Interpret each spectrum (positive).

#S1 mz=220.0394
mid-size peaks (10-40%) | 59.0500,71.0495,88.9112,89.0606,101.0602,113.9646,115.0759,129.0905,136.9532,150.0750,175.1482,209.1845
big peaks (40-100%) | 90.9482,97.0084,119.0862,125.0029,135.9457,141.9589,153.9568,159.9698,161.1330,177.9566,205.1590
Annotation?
Likely iron adduct ion: FeC7H16O4+. Estimated probability 0.68. Observed at 317 s. CE 30.

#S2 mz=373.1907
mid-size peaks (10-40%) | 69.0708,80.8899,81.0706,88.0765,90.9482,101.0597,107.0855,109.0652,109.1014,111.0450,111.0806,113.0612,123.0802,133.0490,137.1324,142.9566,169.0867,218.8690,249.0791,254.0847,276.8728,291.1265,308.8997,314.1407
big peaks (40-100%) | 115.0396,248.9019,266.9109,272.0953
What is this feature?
No confident formula. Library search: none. Observed at 309 s. CE 30.

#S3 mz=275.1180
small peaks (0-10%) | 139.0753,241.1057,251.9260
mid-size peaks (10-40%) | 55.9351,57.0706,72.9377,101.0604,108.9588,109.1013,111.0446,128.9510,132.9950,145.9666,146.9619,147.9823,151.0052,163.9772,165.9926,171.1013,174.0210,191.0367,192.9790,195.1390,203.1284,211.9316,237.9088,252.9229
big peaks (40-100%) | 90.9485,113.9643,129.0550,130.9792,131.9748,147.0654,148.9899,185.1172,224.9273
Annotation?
Likely iron adduct ion: FeC11H25NO3+. Estimated probability 0.91. Observed at 300 s. CE 30.

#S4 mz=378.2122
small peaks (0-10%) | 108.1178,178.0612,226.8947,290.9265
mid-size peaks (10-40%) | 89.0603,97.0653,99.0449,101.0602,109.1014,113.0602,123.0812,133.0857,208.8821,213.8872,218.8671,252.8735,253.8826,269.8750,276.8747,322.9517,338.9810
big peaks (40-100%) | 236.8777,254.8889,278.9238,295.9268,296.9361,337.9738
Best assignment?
Ion formula probably C17H32NO8+. This spectrum alone may not be enough to confirm it. Some main peaks are unassigned, so the spectrum may be mixed. Observed at 290 s. CE 30.

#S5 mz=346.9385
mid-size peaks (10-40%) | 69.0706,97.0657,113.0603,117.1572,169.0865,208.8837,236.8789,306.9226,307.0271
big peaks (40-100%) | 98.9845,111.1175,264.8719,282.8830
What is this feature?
No confident formula. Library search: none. The spectrum may be mixed. Observed at 300 s. CE 30.

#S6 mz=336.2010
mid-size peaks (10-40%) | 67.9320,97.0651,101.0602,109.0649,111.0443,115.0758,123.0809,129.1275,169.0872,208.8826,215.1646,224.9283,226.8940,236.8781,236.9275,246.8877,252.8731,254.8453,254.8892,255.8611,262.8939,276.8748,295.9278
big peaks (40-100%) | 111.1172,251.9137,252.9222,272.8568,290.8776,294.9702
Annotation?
No confident formula. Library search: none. The spectrum may be mixed. Observed at 290 s. CE 30.

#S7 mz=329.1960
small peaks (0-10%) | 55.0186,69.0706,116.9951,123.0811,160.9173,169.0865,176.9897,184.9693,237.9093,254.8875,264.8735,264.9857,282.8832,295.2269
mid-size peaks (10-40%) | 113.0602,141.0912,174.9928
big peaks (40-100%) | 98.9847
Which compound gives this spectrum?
Ion formula C17H29O6+; adduct and structure open. Another ion of the same compound would help confirm this. Some main peaks are unassigned, so the spectrum may be mixed. The spectrum may be mixed. Observed at 316 s. CE 30.

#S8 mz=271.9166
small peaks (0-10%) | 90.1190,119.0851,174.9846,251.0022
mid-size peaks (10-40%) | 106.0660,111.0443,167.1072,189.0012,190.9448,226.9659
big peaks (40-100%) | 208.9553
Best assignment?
No confident formula. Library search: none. Observed at 299 s. CE 30.

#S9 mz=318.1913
small peaks (0-10%) | 91.9248,101.0597 [C5H9O2+],107.0693,126.0997,180.8886,272.9357,296.9686
mid-size peaks (10-40%) | 69.0704 [C5H9+],71.0498 [C4H7O+],95.0859 [C7H11+],97.0650 [C6H9O+],97.1015 [C7H13+],99.0447 [C5H7O2+],106.0657,107.0863 [C8H11+],109.1020 [C8H13+],113.0600 [C6H9O2+],115.0762 [C6H11O2+],123.0815 [C8H11O+ (C7H17NO5 lost)],132.0441,150.0555 [C8H8NO2+ (C7H20O4 lost)],208.8834,213.1498 [C12H21O3+ (C3H7NO3 lost)],215.9007,225.1017,226.1057,234.9236,254.9208,276.8973,296.9348
big peaks (40-100%) | 111.1174 [C8H15+],125.0966 [C8H13O+ (C7H15NO5 lost)],226.8936,236.8786,253.8802,254.8892
Annotation?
Ion formula probably C15H28NO6+. This spectrum alone may not be enough to confirm it. Estimated probability 0.75. The spectrum may be mixed. Observed at 318 s. CE 30.

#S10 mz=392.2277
small peaks (0-10%) | 57.0707 [C4H9+],167.0340 [C8H7O4+],168.0376,191.0705,209.0807
mid-size peaks (10-40%) | 71.0863 [C5H11+],150.0270
big peaks (40-100%) | 149.0236 [C8H5O3+]
Best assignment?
Ion formula probably C18H34NO8+. This spectrum alone may not be enough to confirm it. Estimated probability 0.73. The spectrum may be mixed. Observed at 316 s. CE 30.

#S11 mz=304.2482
small peaks (0-10%) | 71.0499,112.1206,199.1695 [C12H23O2+ (C4H11NO2 lost)]
mid-size peaks (10-40%) | 69.0707 [C5H9+]
big peaks (40-100%) | 111.1174 [C8H15+ (C8H19NO4 lost)]
What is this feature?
Likely 2,2,4-Trimethyl-1,3-pentadienol diisobutyrate, CC(C)C(=O)OCC(C)(C)C(OC(=O)C(C)C)C(C)C (C16H30O4, [M+NH4]+). Class: Carboxylic acids and derivatives. Estimated probability 0.87. Observed at 320 s. CE 30.
Possible structures for C16H30O4 [M+NH4]+ (probability): 0.87 2,2,4-Trimethyl-1,3-pentadienol diisobutyrate, CC(C)C(=O)OCC(C)(C)C(OC(=O)C(C)C)C(C)C; 0.04 (3-butanoyloxy-2,2,4-trimethylpentyl) butanoate, CCCC(=O)OCC(C)(C)C(OC(=O)CCC)C(C)C; 0.09 other

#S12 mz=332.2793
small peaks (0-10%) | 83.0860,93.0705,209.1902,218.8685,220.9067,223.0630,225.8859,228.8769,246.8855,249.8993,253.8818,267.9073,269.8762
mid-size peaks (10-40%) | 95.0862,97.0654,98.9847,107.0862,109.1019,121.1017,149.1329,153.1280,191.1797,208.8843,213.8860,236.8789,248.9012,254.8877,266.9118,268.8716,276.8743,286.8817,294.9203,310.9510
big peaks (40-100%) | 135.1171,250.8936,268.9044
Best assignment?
No confident formula. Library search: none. The spectrum may be mixed. Observed at 298 s. CE 30.

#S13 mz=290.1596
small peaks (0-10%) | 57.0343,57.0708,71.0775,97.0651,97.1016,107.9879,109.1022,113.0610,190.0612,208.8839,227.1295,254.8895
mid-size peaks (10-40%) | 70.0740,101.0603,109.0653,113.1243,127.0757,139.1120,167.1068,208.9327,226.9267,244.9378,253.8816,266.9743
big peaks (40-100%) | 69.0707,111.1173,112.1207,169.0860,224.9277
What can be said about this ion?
Ion formula probably C13H24NO6+. Some main peaks are unassigned, so the spectrum may be mixed. The spectrum may be mixed. Observed at 316 s. CE 30.

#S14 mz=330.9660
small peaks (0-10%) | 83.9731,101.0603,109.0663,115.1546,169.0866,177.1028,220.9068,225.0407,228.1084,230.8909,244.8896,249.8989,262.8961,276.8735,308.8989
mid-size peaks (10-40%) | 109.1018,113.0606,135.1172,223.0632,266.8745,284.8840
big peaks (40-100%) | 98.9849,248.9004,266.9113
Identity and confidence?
Reads as inorganic or metal-containing ion. Estimated probability 0.80. Observed at 318 s. CE 30.

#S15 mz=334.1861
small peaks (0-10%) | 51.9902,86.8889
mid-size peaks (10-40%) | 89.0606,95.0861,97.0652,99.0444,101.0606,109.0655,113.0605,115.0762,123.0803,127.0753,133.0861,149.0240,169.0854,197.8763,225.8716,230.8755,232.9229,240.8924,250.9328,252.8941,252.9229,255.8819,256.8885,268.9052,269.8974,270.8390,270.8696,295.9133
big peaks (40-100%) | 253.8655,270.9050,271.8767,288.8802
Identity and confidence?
Ion formula probably C15H28NO7+. This spectrum alone may not be enough to confirm it. Some main peaks are unassigned, so the spectrum may be mixed. Observed at 322 s. CE 30.

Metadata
Species named by the depositors: Reticulitermes speratus
Instrument: Q Exactive
Sample: organism: Reticulitermes speratus; isolate: QF_MT552; tissue: Queen food
